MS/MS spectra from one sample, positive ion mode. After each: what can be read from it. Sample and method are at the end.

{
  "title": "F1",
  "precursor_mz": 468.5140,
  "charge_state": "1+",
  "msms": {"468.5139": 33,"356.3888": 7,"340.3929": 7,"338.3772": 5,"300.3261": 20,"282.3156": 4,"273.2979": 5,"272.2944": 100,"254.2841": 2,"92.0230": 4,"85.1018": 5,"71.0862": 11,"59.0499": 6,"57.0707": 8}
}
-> Ion C31H66NO+, likely [M]+ of C31H66NO; structure open. It comes off at 1112 s.

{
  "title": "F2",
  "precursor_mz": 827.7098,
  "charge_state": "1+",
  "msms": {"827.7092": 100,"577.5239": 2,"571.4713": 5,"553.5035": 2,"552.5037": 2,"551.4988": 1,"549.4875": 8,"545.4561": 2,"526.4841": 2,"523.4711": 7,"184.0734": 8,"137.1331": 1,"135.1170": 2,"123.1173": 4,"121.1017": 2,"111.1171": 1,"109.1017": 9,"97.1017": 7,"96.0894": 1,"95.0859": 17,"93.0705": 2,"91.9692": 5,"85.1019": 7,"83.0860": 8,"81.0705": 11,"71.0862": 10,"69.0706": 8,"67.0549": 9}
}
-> Fragments with one fitting formula: 137.1331 C10H17+, 135.1170 C10H15+, 123.1173 C9H15+, 121.1017 C9H13+, 111.1171 C8H15+, 109.1017 C8H13+, 97.1017 C7H13+, 95.0859 C7H11+, 93.0705 C7H9+, 85.1019 C6H13+, 83.0860 C6H11+, 81.0705 C6H9+, 71.0862 C5H11+, 69.0706 C5H9+, 67.0549 C5H7+. It comes off at 1112 s.

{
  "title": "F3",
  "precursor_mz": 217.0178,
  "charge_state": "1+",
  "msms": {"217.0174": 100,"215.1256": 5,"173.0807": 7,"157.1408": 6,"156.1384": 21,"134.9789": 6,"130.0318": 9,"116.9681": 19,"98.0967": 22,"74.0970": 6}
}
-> Reads as inorganic or metal-containing ion. A better scan would help confirm this. It comes off at 1113 s.

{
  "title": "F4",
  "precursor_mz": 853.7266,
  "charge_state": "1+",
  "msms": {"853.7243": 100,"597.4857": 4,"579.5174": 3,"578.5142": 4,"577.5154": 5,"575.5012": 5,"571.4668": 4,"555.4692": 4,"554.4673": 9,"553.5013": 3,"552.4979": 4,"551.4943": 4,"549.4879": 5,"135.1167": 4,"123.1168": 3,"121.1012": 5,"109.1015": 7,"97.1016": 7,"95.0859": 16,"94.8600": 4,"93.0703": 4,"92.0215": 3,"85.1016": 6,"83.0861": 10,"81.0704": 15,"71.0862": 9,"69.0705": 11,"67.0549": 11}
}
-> Ion C53H98NaO6+, likely [M+Na]+ of C53H98O6; structure open. It comes off at 1113 s.
Annotated peaks: 67.0549: C5H7+ | 69.0705: C5H9+ | 71.0862: C5H11+ | 81.0704: C6H9+ | 83.0861: C6H11+ | 85.1016: C6H13+ | 93.0703: C7H9+ | 95.0859: C7H11+ | 97.1016: C7H13+ | 109.1015: C8H13+ | 121.1012: C9H13+ | 123.1168: C9H15+ | 135.1167: C10H15+ | 553.5013: C38H65O2+ | 554.4673: C35H63NaO3+• | 575.5012: C35H68NaO4+ | 597.4857: C37H66NaO4+ | 853.7243: C53H98NaO6+ (precursor)

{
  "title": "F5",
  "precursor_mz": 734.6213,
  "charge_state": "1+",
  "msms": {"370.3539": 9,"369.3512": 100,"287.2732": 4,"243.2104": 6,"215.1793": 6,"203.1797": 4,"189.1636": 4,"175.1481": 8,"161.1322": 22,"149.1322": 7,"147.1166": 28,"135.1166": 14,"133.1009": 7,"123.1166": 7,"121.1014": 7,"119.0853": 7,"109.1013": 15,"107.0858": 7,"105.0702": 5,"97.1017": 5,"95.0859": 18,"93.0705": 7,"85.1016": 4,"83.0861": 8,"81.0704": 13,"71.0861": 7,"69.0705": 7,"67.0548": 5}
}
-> Fragments with one fitting formula: 121.1014 C9H13+, 109.1013 C8H13+, 107.0858 C8H11+, 105.0702 C8H9+, 97.1017 C7H13+, 95.0859 C7H11+, 93.0705 C7H9+, 83.0861 C6H11+, 81.0704 C6H9+, 71.0861 C5H11+, 69.0705 C5H9+. It comes off at 1115 s.

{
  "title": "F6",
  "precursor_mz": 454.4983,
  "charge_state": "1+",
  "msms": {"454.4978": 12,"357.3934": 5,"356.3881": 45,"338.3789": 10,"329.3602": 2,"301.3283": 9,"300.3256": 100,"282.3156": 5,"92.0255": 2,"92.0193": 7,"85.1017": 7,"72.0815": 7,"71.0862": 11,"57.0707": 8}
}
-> The ion is C30H64NO+. It comes off at 1115 s.

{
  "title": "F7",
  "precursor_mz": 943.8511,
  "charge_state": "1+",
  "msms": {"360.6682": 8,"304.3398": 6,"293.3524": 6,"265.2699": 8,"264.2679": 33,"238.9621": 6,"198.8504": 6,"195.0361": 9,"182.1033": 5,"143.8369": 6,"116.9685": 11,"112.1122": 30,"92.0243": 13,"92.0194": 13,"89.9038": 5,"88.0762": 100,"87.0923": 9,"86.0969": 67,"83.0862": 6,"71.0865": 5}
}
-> Fragments with one fitting formula: 112.1122 C7H14N+, 92.0243 C4H2N3+, 88.0762 C4H10NO+, 87.0923 C4H11N2+, 86.0969 C5H12N+, 83.0862 C6H11+. Often a marker: 86.0969 (leucine or isoleucine immonium); isomers are possible. It comes off at 1116 s.

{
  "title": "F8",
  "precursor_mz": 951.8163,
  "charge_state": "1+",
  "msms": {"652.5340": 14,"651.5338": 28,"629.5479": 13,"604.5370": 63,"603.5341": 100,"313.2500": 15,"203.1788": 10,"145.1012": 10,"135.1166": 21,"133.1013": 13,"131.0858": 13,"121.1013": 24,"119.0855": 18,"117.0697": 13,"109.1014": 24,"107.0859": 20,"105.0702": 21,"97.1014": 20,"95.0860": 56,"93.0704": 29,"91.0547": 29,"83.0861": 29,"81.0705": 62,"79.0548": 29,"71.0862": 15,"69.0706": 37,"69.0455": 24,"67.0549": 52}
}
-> The ion is C61H108NO6+. Likely class: Glycerolipids. What was isolated is the M+1 isotope of that ion. It comes off at 1116 s.

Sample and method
Organism or sample type: Homo sapiens
Acquired on: Q-Exactive MS
Study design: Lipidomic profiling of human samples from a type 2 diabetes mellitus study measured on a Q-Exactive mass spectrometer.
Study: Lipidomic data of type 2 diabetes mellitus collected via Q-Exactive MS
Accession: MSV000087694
